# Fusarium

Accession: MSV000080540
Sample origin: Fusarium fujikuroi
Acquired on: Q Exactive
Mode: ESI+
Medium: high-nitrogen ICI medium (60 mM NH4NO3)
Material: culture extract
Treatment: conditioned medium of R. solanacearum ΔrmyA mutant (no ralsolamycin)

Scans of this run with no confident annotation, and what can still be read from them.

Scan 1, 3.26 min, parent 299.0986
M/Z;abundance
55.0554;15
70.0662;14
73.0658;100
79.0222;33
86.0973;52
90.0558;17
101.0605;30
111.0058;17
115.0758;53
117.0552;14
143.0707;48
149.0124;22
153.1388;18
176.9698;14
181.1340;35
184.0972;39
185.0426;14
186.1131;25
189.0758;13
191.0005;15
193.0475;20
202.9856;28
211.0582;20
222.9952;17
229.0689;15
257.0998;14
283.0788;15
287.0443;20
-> Low-mass fragments fit 117.0552 C5H9O3+, 101.0605 C5H9O2+, 90.0558 C3H8NO2+, 86.0973 C5H12N+, 73.0658 C4H9O+, 70.0662 C4H8N+, 55.0554 C4H7+. Possible markers: 86.0973 (leucine or isoleucine immonium). Candidate ion formulas, none certain: C11H15N4O6+ 0.22.

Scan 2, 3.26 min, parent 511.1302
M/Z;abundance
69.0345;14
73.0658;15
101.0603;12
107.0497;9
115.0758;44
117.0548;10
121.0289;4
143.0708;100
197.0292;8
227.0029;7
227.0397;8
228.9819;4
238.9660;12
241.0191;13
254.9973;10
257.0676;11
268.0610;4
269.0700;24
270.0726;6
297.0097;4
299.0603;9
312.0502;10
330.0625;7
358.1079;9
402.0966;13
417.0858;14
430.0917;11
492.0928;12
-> Low-mass fragments fit 117.0548 C5H9O3+, 73.0658 C4H9O+, 69.0345 C4H5O+. Candidate ion formulas, none certain: C20H23N4O12+ 0.08.

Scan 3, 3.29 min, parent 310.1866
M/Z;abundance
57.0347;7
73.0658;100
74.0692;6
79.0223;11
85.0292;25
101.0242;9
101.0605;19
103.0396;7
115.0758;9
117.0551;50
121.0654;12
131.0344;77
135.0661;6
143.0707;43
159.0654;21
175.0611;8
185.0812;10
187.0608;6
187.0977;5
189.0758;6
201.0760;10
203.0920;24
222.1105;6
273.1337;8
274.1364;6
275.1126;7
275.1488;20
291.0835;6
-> Low-mass fragments fit 117.0551 C5H9O3+, 103.0396 C4H7O3+, 101.0605 C5H9O2+, 101.0242 C4H5O3+, 85.0292 C4H5O2+, 73.0658 C4H9O+, 57.0347 C3H5O+.

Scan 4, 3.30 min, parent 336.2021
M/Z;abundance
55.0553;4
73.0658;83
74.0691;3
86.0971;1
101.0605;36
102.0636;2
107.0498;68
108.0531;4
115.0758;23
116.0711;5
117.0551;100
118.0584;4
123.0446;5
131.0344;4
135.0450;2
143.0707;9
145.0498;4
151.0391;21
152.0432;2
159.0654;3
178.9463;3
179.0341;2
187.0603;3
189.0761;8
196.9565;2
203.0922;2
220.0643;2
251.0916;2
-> Candidate ion formulas, none certain: C15H30NO7+ 0.63. Top candidate: [M+NH4]+ of C15H26O7. Assuming C15H30NO7+: fragment formulas: 189.0761 C8H13O5+, 151.0391 C8H7O3+, 145.0498 C6H9O4+, 123.0446 C7H7O2+, 117.0551 C5H9O3+, 115.0758 C6H11O2+, 107.0498 C7H7O+, 101.0605 C5H9O2+, 73.0658 C4H9O+, 55.0553 C4H7+.

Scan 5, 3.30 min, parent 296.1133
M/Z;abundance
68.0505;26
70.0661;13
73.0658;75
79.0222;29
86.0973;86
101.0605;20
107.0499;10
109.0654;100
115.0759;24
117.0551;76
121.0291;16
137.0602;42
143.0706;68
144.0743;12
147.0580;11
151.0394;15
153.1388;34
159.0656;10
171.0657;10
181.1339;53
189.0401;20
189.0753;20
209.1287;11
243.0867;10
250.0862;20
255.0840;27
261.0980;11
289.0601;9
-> Candidate ion formulas, none certain: C14H18NO6+ 0.70. Top candidate: [M+H]+ of C14H17NO6. Assuming C14H18NO6+: fragment formulas: 243.0867 C11H15O6+, 189.0753 C8H13O5+, 189.0401 C7H9O6+, 171.0657 C8H11O4+, 159.0656 C7H11O4+, 151.0394 C8H7O3+, 137.0602 C8H9O2+, 121.0291 C7H5O2+, 117.0551 C5H9O3+, 115.0759 C6H11O2+, 109.0654 C7H9O+, 107.0499 C7H7O+, 101.0605 C5H9O2+, 86.0973 C5H12N+, 73.0658 C4H9O+, 70.0661 C4H8N+, 68.0505 C4H6N+.

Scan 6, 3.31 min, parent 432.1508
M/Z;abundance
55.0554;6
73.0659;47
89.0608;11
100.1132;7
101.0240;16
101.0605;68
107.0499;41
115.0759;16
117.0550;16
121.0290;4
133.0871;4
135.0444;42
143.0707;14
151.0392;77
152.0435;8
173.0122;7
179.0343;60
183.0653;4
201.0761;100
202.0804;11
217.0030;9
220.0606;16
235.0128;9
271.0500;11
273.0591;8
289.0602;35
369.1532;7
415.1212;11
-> Low-mass fragments fit 117.0550 C5H9O3+, 107.0499 C7H7O+, 101.0605 C5H9O2+, 101.0240 C4H5O3+, 100.1132 C6H14N+, 89.0608 C4H9O2+, 73.0659 C4H9O+, 55.0554 C4H7+.

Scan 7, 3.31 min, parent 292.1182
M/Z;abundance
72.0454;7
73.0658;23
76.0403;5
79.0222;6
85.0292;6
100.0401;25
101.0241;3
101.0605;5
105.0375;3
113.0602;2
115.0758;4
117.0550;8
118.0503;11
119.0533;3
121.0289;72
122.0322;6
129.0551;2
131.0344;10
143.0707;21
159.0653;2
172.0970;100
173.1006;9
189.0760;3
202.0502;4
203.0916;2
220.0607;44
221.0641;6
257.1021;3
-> Candidate ion formulas, none certain: C15H18NO5+ 0.79. Top candidate: [M+H]+ of C15H17NO5. Assuming C15H18NO5+: fragment formulas: 220.0607 C11H10NO4+, 202.0502 C11H8NO3+, 172.0970 C8H14NO3+, 131.0344 C5H7O4+, 121.0289 C7H5O2+, 118.0503 C4H8NO3+, 117.0550 C5H9O3+, 115.0758 C6H11O2+, 101.0605 C5H9O2+, 100.0401 C4H6NO2+, 85.0292 C4H5O2+, 76.0403 C2H6NO2+, 73.0658 C4H9O+, 72.0454 C3H6NO+.

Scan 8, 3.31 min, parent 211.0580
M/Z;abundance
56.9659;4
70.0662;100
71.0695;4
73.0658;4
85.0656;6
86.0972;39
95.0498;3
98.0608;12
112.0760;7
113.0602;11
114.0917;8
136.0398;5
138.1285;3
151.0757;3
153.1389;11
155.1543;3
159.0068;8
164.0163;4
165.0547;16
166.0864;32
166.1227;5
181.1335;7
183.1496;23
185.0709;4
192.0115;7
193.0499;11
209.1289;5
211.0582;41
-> Low-mass fragments fit 85.0656 C5H9O+.

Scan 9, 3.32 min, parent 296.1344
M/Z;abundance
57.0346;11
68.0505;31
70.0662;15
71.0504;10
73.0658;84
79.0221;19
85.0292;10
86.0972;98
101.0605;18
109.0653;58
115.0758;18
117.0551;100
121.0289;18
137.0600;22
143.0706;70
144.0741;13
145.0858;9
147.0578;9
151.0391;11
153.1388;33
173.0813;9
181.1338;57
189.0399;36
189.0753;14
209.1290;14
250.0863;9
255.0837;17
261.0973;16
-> Precursor loses H2O + NH3 to 261.0973. Candidate ion formulas, none certain: C11H22NO8+ 0.50. Assuming C11H22NO8+: assigned ions: 261.0973 C11H17O7+, 189.0753 C8H13O5+, 173.0813 C8H13O4+, 151.0391 C8H7O3+, 145.0858 C7H13O3+, 137.0600 C8H9O2+, 121.0289 C7H5O2+, 117.0551 C5H9O3+, 115.0758 C6H11O2+, 109.0653 C7H9O+, 101.0605 C5H9O2+, 85.0292 C4H5O2+, 73.0658 C4H9O+, 71.0504 C4H7O+, 57.0346 C3H5O+.

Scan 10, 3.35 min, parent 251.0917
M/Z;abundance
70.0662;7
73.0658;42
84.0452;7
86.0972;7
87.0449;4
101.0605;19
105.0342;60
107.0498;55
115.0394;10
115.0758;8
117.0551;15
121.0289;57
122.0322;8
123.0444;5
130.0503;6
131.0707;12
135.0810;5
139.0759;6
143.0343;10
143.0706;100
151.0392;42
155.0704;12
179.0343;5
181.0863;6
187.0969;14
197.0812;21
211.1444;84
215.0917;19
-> Precursor loses C6H10O4 to 105.0342. Low-mass fragments fit 130.0503 C5H8NO3+, 117.0551 C5H9O3+, 115.0394 C5H7O3+, 101.0605 C5H9O2+, 86.0972 C5H12N+, 84.0452 C4H6NO+, 73.0658 C4H9O+, 70.0662 C4H8N+.

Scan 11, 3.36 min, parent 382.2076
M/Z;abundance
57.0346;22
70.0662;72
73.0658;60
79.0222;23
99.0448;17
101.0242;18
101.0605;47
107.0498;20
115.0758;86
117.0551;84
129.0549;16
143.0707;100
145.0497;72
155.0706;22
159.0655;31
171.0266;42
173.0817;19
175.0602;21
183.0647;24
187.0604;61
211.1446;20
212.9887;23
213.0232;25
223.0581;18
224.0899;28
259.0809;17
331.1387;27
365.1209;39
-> Candidate ion formulas, none certain: C16H32NO9+ 0.51. Assuming C16H32NO9+: fragment formulas: 187.0604 C8H11O5+, 183.0647 C9H11O4+, 175.0602 C7H11O5+, 173.0817 C8H13O4+, 159.0655 C7H11O4+, 155.0706 C8H11O3+, 145.0497 C6H9O4+, 129.0549 C6H9O3+, 117.0551 C5H9O3+, 115.0758 C6H11O2+, 107.0498 C7H7O+, 101.0605 C5H9O2+, 101.0242 C4H5O3+, 99.0448 C5H7O2+, 73.0658 C4H9O+, 57.0346 C3H5O+.

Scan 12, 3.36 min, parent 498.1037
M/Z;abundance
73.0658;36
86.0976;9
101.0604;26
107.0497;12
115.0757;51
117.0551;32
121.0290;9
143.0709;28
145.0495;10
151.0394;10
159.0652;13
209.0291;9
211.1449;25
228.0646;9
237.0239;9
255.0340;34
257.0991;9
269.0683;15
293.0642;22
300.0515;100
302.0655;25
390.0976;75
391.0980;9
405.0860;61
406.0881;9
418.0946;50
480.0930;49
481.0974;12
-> Precursor loses H2O to 480.0930. Candidate ion formulas, none certain: C24H20NO11+ 0.80. Assuming C24H20NO11+: fragments: 480.0930 C24H18NO10+, 418.0946 C23H16NO7+, 390.0976 C22H16NO6+, 302.0655 C15H12NO6+, 300.0515 C15H10NO6+, 269.0683 C12H13O7+, 255.0340 C7H11O10+, 237.0239 C7H9O9+, 209.0291 C6H9O8+, 159.0652 C7H11O4+, 151.0394 C8H7O3+, 145.0495 C6H9O4+, 121.0290 C7H5O2+, 117.0551 C5H9O3+, 115.0757 C6H11O2+, 107.0497 C7H7O+, 101.0604 C5H9O2+, 73.0658 C4H9O+.

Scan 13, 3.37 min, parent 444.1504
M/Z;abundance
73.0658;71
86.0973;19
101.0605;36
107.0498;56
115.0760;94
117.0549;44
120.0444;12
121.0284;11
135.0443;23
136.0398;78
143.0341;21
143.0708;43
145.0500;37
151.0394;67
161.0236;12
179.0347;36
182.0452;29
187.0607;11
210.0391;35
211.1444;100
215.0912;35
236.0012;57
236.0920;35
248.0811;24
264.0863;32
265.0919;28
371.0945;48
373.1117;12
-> Precursor loses C6H12O6 to 264.0863, C12H20O10 to 120.0444. Low-mass fragments fit 117.0549 C5H9O3+, 101.0605 C5H9O2+, 86.0973 C5H12N+, 73.0658 C4H9O+. Possible markers: 86.0973 (leucine or isoleucine immonium).

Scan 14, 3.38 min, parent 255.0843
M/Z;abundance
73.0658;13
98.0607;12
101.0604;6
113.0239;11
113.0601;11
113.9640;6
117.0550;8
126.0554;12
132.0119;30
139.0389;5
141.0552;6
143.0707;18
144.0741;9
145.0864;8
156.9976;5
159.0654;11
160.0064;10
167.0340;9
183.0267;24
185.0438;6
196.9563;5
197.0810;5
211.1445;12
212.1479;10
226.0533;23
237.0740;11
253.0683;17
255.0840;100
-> Precursor loses H2O to 237.0740. Low-mass fragments fit 117.0550 C5H9O3+, 113.0239 C5H5O3+, 73.0658 C4H9O+.

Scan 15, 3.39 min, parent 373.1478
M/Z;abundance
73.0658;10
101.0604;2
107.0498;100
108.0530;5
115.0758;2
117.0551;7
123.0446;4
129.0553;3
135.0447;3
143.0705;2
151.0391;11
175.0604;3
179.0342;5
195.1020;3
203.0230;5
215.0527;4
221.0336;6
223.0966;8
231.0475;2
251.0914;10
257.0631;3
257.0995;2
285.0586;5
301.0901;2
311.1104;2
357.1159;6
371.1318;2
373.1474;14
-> Low-mass fragments fit 117.0551 C5H9O3+, 73.0658 C4H9O+.

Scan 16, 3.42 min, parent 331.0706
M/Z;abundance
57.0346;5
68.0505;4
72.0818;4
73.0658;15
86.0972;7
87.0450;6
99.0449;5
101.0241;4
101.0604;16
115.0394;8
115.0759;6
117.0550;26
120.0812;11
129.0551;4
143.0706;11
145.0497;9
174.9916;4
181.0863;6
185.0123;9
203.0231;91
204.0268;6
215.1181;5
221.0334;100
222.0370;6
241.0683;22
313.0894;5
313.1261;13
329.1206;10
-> Low-mass fragments fit 120.0812 C8H10N+, 117.0550 C5H9O3+, 115.0394 C5H7O3+, 101.0604 C5H9O2+, 87.0450 C4H7O2+, 86.0972 C5H12N+, 73.0658 C4H9O+, 57.0346 C3H5O+. Candidate ion formulas, none certain: C11H15N4O6S+ 0.21.

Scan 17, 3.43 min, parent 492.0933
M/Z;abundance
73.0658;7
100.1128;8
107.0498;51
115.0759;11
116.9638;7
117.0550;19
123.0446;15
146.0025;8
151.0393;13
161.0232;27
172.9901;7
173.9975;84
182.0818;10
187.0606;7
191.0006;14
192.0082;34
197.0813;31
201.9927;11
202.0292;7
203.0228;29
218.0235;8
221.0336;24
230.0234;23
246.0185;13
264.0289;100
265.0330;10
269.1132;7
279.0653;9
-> Low-mass fragments fit 117.0550 C5H9O3+, 100.1128 C6H14N+, 73.0658 C4H9O+.

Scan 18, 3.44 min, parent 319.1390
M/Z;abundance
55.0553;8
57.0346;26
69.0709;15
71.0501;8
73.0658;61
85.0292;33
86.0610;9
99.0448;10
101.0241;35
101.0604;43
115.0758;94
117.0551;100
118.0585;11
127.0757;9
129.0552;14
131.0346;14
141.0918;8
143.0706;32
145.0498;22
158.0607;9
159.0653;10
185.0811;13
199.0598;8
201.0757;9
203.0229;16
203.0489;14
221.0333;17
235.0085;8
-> Candidate ion formulas, none certain: C14H23O8+ 0.86. Top candidate: [M+H]+ of C14H22O8. Assuming C14H23O8+: peaks explained: 201.0757 C9H13O5+, 199.0598 C9H11O5+, 185.0811 C9H13O4+, 159.0653 C7H11O4+, 145.0498 C6H9O4+, 141.0918 C8H13O2+, 131.0346 C5H7O4+, 129.0552 C6H9O3+, 127.0757 C7H11O2+, 117.0551 C5H9O3+, 115.0758 C6H11O2+, 101.0604 C5H9O2+, 101.0241 C4H5O3+, 99.0448 C5H7O2+, 85.0292 C4H5O2+, 73.0658 C4H9O+, 71.0501 C4H7O+, 69.0709 C5H9+, 57.0346 C3H5O+, 55.0553 C4H7+.

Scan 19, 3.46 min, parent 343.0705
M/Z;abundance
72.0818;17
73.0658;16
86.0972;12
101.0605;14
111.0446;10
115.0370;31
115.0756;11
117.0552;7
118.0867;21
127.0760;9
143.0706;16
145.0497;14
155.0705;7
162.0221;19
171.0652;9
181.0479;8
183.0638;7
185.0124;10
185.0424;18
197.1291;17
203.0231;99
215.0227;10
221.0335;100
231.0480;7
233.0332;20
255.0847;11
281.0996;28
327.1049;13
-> Low-mass fragments fit 118.0867 C5H12NO2+, 117.0552 C5H9O3+, 101.0605 C5H9O2+, 86.0972 C5H12N+, 73.0658 C4H9O+, 72.0818 C4H10N+. Candidate ion formulas, none certain: C12H15N4O6S+ 0.49.
